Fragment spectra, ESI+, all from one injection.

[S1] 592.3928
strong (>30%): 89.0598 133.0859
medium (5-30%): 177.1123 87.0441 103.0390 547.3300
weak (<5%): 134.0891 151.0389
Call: C26H58NO13+; most likely C26H54O13 as [M+NH4]+. No structure assigned. Likely class: Organooxygen compounds. Estimated probability 0.76. Elutes at 2.1 min.
Peak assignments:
547.3300 C24H51O13+ loss of C2H7N
177.1123 C8H17O4+
151.0389 C8H7O3+
133.0859 C6H13O3+
103.0390 C4H7O3+
89.0598 C4H9O2+
87.0441 C4H7O2+
Ranked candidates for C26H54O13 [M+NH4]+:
0.43 CCOCCOCCOCCOCCOCCOCCOCCOCCOCCOCCOCCOCCO
0.05 OCCOCCOCCOCCOCCOCCCCOCCOCCOCCOCCOCCOCCO
0.52 none of these

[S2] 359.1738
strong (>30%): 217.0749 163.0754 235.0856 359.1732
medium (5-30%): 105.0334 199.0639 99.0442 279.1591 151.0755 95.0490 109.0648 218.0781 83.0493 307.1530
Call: No formula scored well. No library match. Elutes at 2.1 min.

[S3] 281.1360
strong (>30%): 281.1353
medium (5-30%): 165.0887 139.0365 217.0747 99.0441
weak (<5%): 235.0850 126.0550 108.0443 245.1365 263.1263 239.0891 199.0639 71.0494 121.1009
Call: C13H22NaO5+; most likely C13H22O5 as [M+Na]+. No structure assigned. This scan alone may not settle the call. Estimated probability 0.75. Elutes at 2.1 min.
Peak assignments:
281.1353 C13H22NaO5+ precursor
263.1263 C13H20NaO4+ loss of H2O
239.0891 C10H16NaO5+ loss of C3H6
165.0887 C8H14NaO2+
139.0365 C5H8NaO3+
121.1009 C9H13+
99.0441 C5H7O2+
71.0494 C4H7O+

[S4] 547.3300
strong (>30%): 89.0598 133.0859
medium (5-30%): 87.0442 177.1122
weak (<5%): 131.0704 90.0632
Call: Likely dodecaethylene glycol, OCCOCCOCCOCCOCCOCCOCCOCCOCCOCCOCCOCCO (C24H50O13, [M+H]+). Likely class: Organooxygen compounds. Estimated probability 0.84. Elutes at 2.1 min.
Peak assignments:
177.1122 C8H17O4+ (*CCOCCOCCOCCO)
133.0859 C6H13O3+ (*CCOCCOCCO)
131.0704 C6H11O3+
89.0598 C4H9O2+ (*CCOCCO)
87.0442 C4H7O2+
Ranked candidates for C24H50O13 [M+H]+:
0.84 dodecaethylene glycol, OCCOCCOCCOCCOCCOCCOCCOCCOCCOCCOCCOCCO
0.16 none of these

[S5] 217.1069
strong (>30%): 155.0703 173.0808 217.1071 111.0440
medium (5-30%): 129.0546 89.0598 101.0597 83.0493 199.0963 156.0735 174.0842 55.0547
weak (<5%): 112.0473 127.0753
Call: [M+H]+ of C10H16O5; best candidate, uncertain: Lactone G (AA-DEG), O=C1CCCCC(=O)OCCOCCO1. Estimated probability 0.63. Elutes at 2.1 min.
Peak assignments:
217.1071 C10H17O5+ precursor
199.0963 C10H15O4+ loss of H2O
173.0808 C8H13O4+ loss of C2H4O
155.0703 C8H11O3+ loss of C2H6O2
129.0546 C6H9O3+ loss of C4H8O2
127.0753 C7H11O2+ loss of C3H6O3
111.0440 C6H7O2+
101.0597 C5H9O2+
89.0598 C4H9O2+
83.0493 C5H7O+
55.0547 C4H7+
Ranked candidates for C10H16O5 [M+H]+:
0.63 Lactone G (AA-DEG), O=C1CCCCC(=O)OCCOCCO1
0.37 none of these

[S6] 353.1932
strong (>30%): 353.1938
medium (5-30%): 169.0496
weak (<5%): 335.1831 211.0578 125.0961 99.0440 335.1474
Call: Ion formula probably C17H30NaO6+. This scan alone may not settle the call. Estimated probability 0.78. Elutes at 2.1 min.
Peak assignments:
353.1938 C17H30NaO6+ precursor
335.1831 C17H28NaO5+ loss of H2O
211.0578 C8H12NaO5+
169.0496 C8H9O4+
125.0961 C8H13O+
99.0440 C5H7O2+

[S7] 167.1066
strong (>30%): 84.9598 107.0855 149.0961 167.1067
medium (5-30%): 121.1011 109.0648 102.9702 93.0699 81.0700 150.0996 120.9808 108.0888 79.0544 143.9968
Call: Composition C10H15O2+; not identified further. May be an in-source fragment. Estimated probability 1.00. Elutes at 2.1 min.
Peak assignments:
167.1067 C10H15O2+ precursor
149.0961 C10H13O+ loss of H2O
121.1011 C9H13+ loss of CH2O2
109.0648 C7H9O+ loss of C3H6O
107.0855 C8H11+ loss of C2H4O2
93.0699 C7H9+ loss of C3H6O2
81.0700 C6H9+ loss of C4H6O2
79.0544 C6H7+ loss of C4H8O2

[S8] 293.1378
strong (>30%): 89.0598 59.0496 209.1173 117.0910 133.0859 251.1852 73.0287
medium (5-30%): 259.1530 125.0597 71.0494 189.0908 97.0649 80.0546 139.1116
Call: Ion formula probably C16H21O5+. Estimated probability 0.63. Elutes at 2.1 min.
Peak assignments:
209.1173 C12H17O3+ loss of C4H4O2
189.0908 C12H13O2+
139.1116 C9H15O+
133.0859 C6H13O3+
125.0597 C7H9O2+
117.0910 C6H13O2+
97.0649 C6H9O+
89.0598 C4H9O2+
73.0287 C3H5O2+
71.0494 C4H7O+
59.0496 C3H7O+

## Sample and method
Species: Homo sapiens
MS platform: Q Exactive
Study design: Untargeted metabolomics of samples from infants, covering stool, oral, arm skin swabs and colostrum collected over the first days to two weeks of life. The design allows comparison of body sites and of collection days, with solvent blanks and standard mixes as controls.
Sample: extract: ethanol-water (9:1); time: day 3; material: arm skin swab; method: C18 reverse phase, positive ESI, Q Exactive
Repository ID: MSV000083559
